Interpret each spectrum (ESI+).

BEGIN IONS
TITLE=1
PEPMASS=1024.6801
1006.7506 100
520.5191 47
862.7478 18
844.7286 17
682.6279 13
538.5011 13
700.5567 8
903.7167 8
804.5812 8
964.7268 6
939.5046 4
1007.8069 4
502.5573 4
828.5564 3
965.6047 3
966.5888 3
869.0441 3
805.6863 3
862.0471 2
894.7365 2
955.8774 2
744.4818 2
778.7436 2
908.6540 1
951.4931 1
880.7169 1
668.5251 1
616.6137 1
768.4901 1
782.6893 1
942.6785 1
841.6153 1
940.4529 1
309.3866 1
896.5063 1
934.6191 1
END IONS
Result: Ion formula probably C52H98NO18+. A better scan would help confirm this. Much of the strong signal is not assigned to this ion. tR 17.7 min.

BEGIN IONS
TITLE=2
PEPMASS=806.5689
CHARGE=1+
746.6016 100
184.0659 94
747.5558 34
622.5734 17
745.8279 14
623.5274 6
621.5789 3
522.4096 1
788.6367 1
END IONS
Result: Ion formula probably C46H81NO8P+. A better scan would help confirm this. tR 17.8 min.

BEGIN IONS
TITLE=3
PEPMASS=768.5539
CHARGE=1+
184.0278 100 C8H9O3P+•
708.4979 77 C40H71NO7P+ (C3H8O lost)
709.4733 32
584.4994 12
627.6578 9
707.6242 8
599.5117 5
585.5635 5 C40H73O2+
750.2874 3
583.4550 3
751.5687 3
526.2363 1
625.6954 1
482.3940 1
626.5923 1
END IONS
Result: Ion C43H79NO8P+, likely [M+H]+ of C43H78NO8P; structure open. A better scan would help confirm this. tR 17.8 min.

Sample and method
Mass spectrometer: LTQ Velos ETD
Study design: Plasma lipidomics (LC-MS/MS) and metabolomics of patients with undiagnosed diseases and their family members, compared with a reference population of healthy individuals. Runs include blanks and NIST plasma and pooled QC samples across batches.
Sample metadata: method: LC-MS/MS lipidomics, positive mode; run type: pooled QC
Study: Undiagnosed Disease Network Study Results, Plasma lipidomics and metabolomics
